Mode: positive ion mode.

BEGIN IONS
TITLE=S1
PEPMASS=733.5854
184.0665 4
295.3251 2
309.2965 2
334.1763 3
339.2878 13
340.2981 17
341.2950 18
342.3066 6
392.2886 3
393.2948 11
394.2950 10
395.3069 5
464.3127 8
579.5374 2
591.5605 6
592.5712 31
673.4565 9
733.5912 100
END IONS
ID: Precursor loses C2H8NO4P to 592.5712. Candidate ion formulas, none certain: C40H82N2O7P+ 0.16. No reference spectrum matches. Retention 7.6 min.

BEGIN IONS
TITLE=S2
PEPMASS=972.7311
264.2665 10
599.5069 2
611.4841 2
612.5931 8 C38H78NO4+
630.6200 41 C42H80NO2+
630.7186 2
643.5256 5
648.6162 2
770.5989 4 C40H84NO12+
837.6535 3
919.7305 2
937.7311 10
954.6794 5
954.7223 41 C54H100NO12+ (loss of H2O)
972.7294 100 C54H102NO13+ (precursor)
END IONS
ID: A weak lead: Hex2Cer 42:2;O2, C54H101NO13, [M+H]+. Estimated probability 0.54. Retention 7.6 min.

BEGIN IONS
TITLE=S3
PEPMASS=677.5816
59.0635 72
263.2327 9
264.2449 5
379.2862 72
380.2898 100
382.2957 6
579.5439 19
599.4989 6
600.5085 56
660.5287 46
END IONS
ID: Composition C41H77N2O5+; not identified further. This ion alone may not settle the call. Retention 7.6 min.

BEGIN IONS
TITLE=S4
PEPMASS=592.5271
240.2682 10 C16H34N+
311.2559 6
335.2589 100 C21H35O3+
337.2724 12 C21H37O3+
575.5059 19 C37H67O4+ (loss of NH3)
592.5325 23 C37H70NO4+ (precursor)
END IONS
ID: Ion formula probably C37H70NO4+. Retention 7.6 min.

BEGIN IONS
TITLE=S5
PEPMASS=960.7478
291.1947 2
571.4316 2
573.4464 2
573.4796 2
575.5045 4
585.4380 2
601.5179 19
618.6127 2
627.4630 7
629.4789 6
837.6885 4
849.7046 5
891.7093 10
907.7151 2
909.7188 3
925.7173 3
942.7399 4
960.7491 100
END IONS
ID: Precursor loses H2O to 942.7399, H2O + NH3 to 925.7173. No confident formula. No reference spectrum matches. Retention 7.8 min.

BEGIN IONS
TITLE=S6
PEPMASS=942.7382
289.1829 1
571.4216 1 C32H59O8+
573.4895 2 C37H65O4+
575.4955 2 C36H65NO4+•
575.5150 1
597.4899 4 C39H65O4+
601.5198 12 C39H69O4+
611.4526 2 C35H63O8+
625.4611 2
627.4584 2
643.4587 7 C39H63O7+
645.4728 7 C39H65O7+
873.6828 1 C53H93O9+ (loss of C4H7N)
889.6974 3 C57H93O7+ (loss of 2 H2O + NH3)
891.7051 3
907.6981 8 C57H95O8+ (loss of H2O + NH3)
925.7127 15 C57H97O9+ (loss of NH3)
942.7347 100 C57H100NO9+ (precursor)
END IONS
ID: Ion formula probably C57H100NO9+. Estimated probability 0.71. Retention 7.9 min.

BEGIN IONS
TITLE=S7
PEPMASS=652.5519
263.2368 9 C18H31O+
353.2681 6 C21H37O4+
355.2841 62 C21H39O4+
379.2842 74 C23H39O4+
381.2997 14 C23H41O4+
407.3155 27 C25H43O4+
547.4704 30 C35H63O4+
575.5024 42 C37H67O4+ (loss of C2H7NO2)
652.5489 100 C39H74NO6+ (precursor)
END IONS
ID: Ion formula probably C39H74NO6+. Retention 7.9 min.

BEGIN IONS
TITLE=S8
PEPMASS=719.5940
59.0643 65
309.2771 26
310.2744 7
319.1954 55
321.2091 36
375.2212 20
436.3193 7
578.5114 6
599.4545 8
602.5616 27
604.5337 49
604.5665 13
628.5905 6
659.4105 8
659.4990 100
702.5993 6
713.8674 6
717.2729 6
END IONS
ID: Ion formula probably C43H79N2O6+. This ion alone may not settle the call. Retention 8.1 min.

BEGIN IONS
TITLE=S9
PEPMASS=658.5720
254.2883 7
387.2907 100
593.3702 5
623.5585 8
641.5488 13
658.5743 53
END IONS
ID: Precursor loses NH3 to 641.5488. Candidate ion formulas, none certain: C40H77NNaO4+ 0.10. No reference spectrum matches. Retention 8.1 min.

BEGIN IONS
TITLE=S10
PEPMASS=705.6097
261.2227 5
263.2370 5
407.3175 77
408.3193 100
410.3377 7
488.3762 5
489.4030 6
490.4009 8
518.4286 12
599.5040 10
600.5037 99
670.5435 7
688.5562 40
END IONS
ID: Ion formula probably C43H81N2O5+. This ion alone may not settle the call. Retention 8.1 min.

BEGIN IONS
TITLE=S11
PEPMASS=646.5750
240.2689 6 C16H34N+
363.2896 28 C23H39O3+
389.3063 100 C25H41O3+
628.6062 4
629.5513 14 C41H73O4+ (loss of NH3)
646.5795 25 C41H76NO4+ (precursor)
END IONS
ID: Ion formula probably C41H76NO4+. Retention 8.2 min.

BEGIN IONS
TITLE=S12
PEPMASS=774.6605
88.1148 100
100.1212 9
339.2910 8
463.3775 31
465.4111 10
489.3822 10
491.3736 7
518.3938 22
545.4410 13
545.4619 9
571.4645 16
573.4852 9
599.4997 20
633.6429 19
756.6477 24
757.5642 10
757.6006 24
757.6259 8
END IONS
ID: Ion formula probably C48H88NO6+. Retention 8.2 min.

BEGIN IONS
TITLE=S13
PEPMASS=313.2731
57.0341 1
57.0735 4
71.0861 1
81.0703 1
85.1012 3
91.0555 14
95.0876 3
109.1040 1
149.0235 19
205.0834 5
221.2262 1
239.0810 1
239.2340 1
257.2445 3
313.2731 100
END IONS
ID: Composition C19H37O3+; not identified further. Possibly formed in the source. Retention 8.3 min.

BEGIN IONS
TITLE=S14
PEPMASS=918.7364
491.3748 2 C30H51O5+
505.3944 3
521.3900 2
529.3818 3
535.3990 2 C32H55O6+
549.5012 2 C39H65O+
575.5042 12 C37H67O4+
577.5201 7 C37H69O4+
601.4501 3 C37H61O6+
619.4579 4 C37H63O7+
627.4604 5
645.4719 5 C39H65O7+
785.6267 2 C49H85O7+
865.6876 3 C55H93O7+ (loss of 2 H2O + NH3)
867.7354 2
883.7023 10 C55H95O8+ (loss of H2O + NH3)
901.7111 12 C55H97O9+ (loss of NH3)
918.7413 100 C55H100NO9+ (precursor)
END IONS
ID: Ion formula probably C55H100NO9+. This ion alone may not settle the call. Estimated probability 0.74. Retention 8.3 min.

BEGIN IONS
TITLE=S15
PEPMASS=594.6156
88.1157 1
254.2797 2
268.2981 4
282.3166 24 C19H40N+
300.3298 5
312.3286 11 C20H42NO+
337.2757 5
576.6066 31 C39H78NO+ (loss of H2O)
577.5600 3
577.5928 3 C39H77O2+ (loss of NH3)
594.6177 100 C39H80NO2+ (precursor)
END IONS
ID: Ion formula probably C39H80NO2+. Estimated probability 0.75. Retention 8.5 min.
Ranked candidates for C39H79NO2 [M+H]+: 7% CCCCCCCCCCCCCCCCCCCCCC(=O)NC(C)C(O)CCCCCCCCCCCCCC (in silico); 6% CCCCCCCCCCCCCCCCCCCCCC(=O)NCC(O)CCCCCCCCCCCCCCC (in silico); 3% CCCCCCCCCCCCCCCCCCCC(=O)NC(CC)C(O)CCCCCCCCCCCCCCC (in silico); 84% something else

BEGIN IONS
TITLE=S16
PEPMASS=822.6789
521.3812 10 C31H53O6+
523.4001 50 C31H55O6+
525.4175 7 C31H57O6+
535.4703 2 C34H63O4+
548.4465 2
549.4175 2 C33H57O6+
549.4481 3
603.5352 24 C39H71O4+
605.5436 2
773.6260 6 C48H85O7+ (loss of CH7NO)
787.6738 7 C49H89NO6+•
822.6838 100 C49H92NO8+ (precursor)
END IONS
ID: Ion C49H92NO8+, likely [M+NH4]+ of C49H88O8; structure open. Likely class: Glycerolipids. Estimated probability 0.90. Retention 8.6 min.

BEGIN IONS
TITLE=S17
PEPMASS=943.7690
59.0651 12
601.5196 11
602.5245 21
626.4761 15
628.5043 9
643.5010 11
644.4875 17 C39H66NO6+
646.5028 10 C39H68NO6+
771.6171 24 C48H83O7+
783.6087 100
797.6209 27 C49H83NO7+•
813.6058 9
831.6323 35
908.7397 99 C57H98NO7+ (loss of H2O + NH3)
909.7146 14
925.7044 10
925.7662 11 C57H101N2O7+ (loss of H2O)
926.7467 66 C57H100NO8+ (loss of NH3)
END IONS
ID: Composition C57H103N2O8+; not identified further. This ion alone may not settle the call. Estimated probability 0.97. Retention 8.6 min.

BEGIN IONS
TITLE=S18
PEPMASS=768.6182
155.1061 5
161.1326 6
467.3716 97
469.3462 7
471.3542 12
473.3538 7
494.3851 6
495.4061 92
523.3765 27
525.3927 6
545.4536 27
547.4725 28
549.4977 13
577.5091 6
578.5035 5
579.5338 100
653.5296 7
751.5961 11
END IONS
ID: Precursor loses NH3 to 751.5961. Fragments with one fitting formula: 161.1326 C12H17+. No confident formula. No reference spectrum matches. Retention 8.7 min.

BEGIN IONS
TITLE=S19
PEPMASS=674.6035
268.2981 11
337.2770 5
361.2726 8 C23H37O3+
389.3032 100 C25H41O3+
545.3083 5
633.3568 7
639.5619 7
657.5832 45 C43H77O4+ (loss of NH3)
END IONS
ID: Ion C43H80NO4+, likely [M+NH4]+ of C43H76O4; structure open. Likely class: Glycerolipids. Estimated probability 0.95. Retention 8.7 min.

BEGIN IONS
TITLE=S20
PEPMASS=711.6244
410.3352 7
411.3360 13
412.3445 11 C24H46NO4+
413.3553 8
436.3500 3
437.3547 6
438.3606 5 C26H48NO4+
492.4091 3
493.4190 6 C26H57N2O6+
494.4207 5 C30H56NO4+
521.4489 4 C32H59NO4+•
522.4515 6 C32H60NO4+
523.4648 5
577.5124 5 C32H69N2O6+
578.5126 8 C36H68NO4+
605.5420 4 C38H71NO4+•
606.5455 9 C38H72NO4+
711.6224 100 C42H83N2O6+ (precursor)
END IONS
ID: Ion formula probably C42H83N2O6+. This ion alone may not settle the call. Estimated probability 0.58. Retention 8.8 min.

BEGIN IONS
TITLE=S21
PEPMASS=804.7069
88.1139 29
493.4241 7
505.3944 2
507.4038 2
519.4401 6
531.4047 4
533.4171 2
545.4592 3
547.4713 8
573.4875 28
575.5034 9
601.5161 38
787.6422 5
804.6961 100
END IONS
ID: Composition C50H94NO6+; not identified further. Retention 8.9 min.

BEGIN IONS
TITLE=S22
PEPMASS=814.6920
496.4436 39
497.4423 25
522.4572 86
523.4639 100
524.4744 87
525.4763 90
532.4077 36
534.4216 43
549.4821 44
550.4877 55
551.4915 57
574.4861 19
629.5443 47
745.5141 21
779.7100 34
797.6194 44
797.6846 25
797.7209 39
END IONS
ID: Ion formula probably C49H93NNaO6+. This ion alone may not settle the call. Retention 8.9 min.

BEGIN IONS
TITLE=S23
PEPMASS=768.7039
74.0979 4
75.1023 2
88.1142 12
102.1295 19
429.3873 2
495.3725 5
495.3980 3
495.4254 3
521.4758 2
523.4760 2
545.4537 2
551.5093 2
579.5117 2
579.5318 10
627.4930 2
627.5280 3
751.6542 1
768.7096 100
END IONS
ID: Composition C47H94NO6+; not identified further. A better scan would help confirm this. Retention 9.1 min.

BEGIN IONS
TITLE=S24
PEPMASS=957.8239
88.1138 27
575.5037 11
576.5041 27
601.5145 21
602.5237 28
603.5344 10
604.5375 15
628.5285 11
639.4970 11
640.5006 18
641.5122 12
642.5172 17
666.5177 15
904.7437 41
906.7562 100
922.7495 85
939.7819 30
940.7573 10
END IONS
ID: Ion formula probably C59H109N2O7+. This ion alone may not settle the call. Retention 9.1 min.

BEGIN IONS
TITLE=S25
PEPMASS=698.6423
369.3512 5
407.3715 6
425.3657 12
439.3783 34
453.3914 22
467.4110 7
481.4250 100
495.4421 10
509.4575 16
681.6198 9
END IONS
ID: Candidate ion formulas, none certain: C41H84N3O5+ 0.21. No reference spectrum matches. Retention 9.1 min.

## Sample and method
Organism: Homo sapiens
Method: positive ion mode
Time: 7 days
Material: white adipose tissue
Dose: 1 uM
Dataset: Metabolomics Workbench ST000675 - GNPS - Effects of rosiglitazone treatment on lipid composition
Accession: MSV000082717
